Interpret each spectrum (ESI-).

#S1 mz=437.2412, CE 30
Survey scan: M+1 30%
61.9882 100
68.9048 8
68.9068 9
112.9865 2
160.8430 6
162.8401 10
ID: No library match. Candidate ion formulas, none certain: C21H33N4O6- 0.08. Eluted at 2.2 min.

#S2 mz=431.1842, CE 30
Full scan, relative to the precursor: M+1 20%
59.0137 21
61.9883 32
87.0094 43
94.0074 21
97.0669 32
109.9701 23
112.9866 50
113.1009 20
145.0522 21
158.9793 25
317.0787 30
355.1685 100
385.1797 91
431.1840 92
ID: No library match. No formula scored well. Neutral losses: CH2O2 to 385.1797. Small ions: 145.0522 C7H5N4-, 87.0094 C3H3O3-, 59.0137 C2H3O2-. Eluted at 2.3 min.

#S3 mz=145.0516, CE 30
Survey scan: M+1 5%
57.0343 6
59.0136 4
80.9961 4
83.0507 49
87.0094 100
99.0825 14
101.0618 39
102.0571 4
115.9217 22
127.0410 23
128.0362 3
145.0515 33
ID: Ion formula probably C6H9O4-. Confidence 0.90. Eluted at 2.3 min.
Annotated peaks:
  m/z 145.0515 precursor
  m/z 127.0410 C6H7O3- loss of H2O
  m/z 101.0618 C5H9O2- loss of CO2
  m/z 87.0094 C3H3O3- loss of C3H6O
  m/z 83.0507 C5H7O- loss of CH2O3
  m/z 59.0136 C2H3O2- loss of C4H6O2
  m/z 57.0343 C3H5O- loss of C3H4O3

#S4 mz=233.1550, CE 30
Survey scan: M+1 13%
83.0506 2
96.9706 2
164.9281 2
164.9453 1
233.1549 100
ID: Ion formula probably C15H21O2-. Eluted at 2.3 min.

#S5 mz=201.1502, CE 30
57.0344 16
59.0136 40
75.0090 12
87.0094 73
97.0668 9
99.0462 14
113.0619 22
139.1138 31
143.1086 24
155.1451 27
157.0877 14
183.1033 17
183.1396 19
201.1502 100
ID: Ion formula probably C11H21O3-. Confidence 0.89. The spectrum may be mixed. Eluted at 2.3 min.
Annotated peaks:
  m/z 201.1502 precursor
  m/z 183.1396 C11H19O2- loss of H2O
  m/z 157.0877 C8H13O3- loss of C3H8
  m/z 155.1451 C10H19O- loss of CH2O2
  m/z 143.1086 C8H15O2- loss of C3H6O
  m/z 139.1138 C9H15O- loss of C2H6O2
  m/z 113.0619 C6H9O2- loss of C5H12O
  m/z 97.0668 C6H9O-
  m/z 87.0094 C3H3O3-
  m/z 75.0090 C2H3O3-
  m/z 59.0136 C2H3O2-
  m/z 57.0344 C3H5O-

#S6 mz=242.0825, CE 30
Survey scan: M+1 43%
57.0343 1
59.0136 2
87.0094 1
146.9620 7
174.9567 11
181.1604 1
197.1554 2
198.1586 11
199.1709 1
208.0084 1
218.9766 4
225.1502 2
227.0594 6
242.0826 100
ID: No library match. No formula scored well. Small ions: 59.0136 C2H3O2-, 57.0343 C3H5O-. Eluted at 2.3 min.

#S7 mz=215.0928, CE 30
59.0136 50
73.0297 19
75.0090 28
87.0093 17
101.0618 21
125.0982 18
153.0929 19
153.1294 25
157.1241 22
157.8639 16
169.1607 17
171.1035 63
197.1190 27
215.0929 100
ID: Ion formula probably C10H15O5-. Confidence 0.84. The spectrum may be mixed. Eluted at 2.4 min.
Annotated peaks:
  m/z 215.0929 precursor
  m/z 171.1035 C9H15O3- loss of CO2
  m/z 153.0929 C9H13O2- loss of CH2O3
  m/z 125.0982 C8H13O- loss of C2H2O4
  m/z 101.0618 C5H9O2-
  m/z 87.0093 C3H3O3-
  m/z 75.0090 C2H3O3-
  m/z 73.0297 C3H5O2-
  m/z 59.0136 C2H3O2-

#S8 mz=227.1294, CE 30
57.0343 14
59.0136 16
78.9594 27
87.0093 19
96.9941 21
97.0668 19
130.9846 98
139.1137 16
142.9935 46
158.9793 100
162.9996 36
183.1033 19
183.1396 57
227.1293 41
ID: Ion formula probably C12H19O4-. The spectrum may be mixed. Eluted at 2.4 min.

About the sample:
Source: Homo sapiens
MS platform: Thermo Q Exactive Orbitrap
Sample metadata: material: pancreatic cancer cells; extract: methanol/MTBE/water lipid extraction (upper MTBE phase); strain: MiaPaCa-2; chromatography: Reversed phase; Cadenza CD-C18 HPLC column (3.0 μm) 2.0 mm i.d. x 150 mm length (Imtakt, CD025)
Dataset: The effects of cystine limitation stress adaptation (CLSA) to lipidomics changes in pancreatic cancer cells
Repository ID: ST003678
